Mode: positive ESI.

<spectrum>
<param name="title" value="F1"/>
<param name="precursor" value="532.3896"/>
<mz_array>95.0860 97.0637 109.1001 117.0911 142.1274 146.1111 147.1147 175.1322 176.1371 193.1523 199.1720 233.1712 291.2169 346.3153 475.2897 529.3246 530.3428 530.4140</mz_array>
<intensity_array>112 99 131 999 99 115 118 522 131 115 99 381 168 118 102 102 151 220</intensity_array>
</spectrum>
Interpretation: Small ions: 117.0911 C6H13O2+, 109.1001 C8H13+, 95.0860 C7H11+. Retention time: 419 s.

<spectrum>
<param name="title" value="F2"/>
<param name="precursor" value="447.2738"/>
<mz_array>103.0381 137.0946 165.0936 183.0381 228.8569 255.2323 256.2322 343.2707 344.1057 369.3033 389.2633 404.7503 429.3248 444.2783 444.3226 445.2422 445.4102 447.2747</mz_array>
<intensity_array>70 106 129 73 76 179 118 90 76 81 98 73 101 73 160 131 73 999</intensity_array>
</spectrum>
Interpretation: Best ion formula, uncertain: C26H39O6+. Retention time: 419 s.

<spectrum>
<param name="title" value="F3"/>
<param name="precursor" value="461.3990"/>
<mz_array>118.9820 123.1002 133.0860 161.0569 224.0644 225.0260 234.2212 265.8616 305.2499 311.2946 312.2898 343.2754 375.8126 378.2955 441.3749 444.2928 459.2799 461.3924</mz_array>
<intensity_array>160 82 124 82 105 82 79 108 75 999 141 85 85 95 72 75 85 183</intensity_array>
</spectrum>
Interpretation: Best ion formula, uncertain: C30H53O3+. Confidence 0.79. Retention time: 492 s.
Annotated peaks: 461.3924 C30H53O3+ precursor; 311.2946 C20H39O2+
Possible structures for C30H52O3 [M+H]+ (probability): Protopanaxadiol, CC(C)=CCCC(C)(O)C1CCC2(C)C1C(O)CC1C3(C)CCC(O)C(C)(C)C3CCC12C: 0.34; Panaxadiol, CC1(C)CCCC(C)(C2CCC3(C)C2C(O)CC2C4(C)CCC(O)C(C)(C)C4CCC23C)O1: 0.03; something else: 0.63

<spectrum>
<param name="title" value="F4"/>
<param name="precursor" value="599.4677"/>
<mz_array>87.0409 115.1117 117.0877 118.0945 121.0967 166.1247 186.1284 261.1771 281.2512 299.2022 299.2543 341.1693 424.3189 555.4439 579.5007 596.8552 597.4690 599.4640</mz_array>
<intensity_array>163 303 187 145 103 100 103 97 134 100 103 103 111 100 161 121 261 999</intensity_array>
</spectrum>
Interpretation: Best ion formula, uncertain: C36H64NaO5+. This ion alone may not settle the call. Retention time: 517 s.

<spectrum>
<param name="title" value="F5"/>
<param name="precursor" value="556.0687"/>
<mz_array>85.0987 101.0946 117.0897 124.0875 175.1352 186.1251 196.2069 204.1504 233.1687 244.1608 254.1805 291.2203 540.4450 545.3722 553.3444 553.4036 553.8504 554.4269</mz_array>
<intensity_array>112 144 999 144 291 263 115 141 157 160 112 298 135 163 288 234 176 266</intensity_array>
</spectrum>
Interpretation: Unassigned. Retention time: 532 s.

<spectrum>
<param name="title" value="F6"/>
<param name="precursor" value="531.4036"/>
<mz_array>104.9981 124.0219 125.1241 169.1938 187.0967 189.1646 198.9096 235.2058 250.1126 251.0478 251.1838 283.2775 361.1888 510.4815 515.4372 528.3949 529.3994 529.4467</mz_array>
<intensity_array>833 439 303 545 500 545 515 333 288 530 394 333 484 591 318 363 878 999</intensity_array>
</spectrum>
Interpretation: Best ion formula, uncertain: C30H59O5S+. A better scan would help confirm this. Retention time: 549 s.

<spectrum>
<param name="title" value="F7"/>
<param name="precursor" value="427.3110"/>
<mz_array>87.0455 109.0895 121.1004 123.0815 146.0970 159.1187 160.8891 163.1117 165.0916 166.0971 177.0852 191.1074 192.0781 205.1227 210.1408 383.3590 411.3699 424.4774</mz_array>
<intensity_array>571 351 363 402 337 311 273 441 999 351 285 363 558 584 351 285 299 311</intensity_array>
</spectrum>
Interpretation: Small ions: 165.0916 C10H13O2+, 163.1117 C11H15O+, 146.0970 C10H12N+, 121.1004 C9H13+. Retention time: 574 s.

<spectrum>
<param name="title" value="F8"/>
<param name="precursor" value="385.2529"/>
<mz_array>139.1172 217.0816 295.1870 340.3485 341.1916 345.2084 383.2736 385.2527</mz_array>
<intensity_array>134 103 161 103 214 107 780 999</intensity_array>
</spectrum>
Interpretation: Best ion formula, uncertain: C20H37N2O3S+. A better scan would help confirm this. Retention time: 631 s.

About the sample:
Organism: Homo sapiens
MS platform: maXis
Study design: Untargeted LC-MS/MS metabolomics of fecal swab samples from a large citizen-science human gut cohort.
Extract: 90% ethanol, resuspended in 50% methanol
Clinical group: healthy
Material: feces
Study: AmericanGut3K dataset
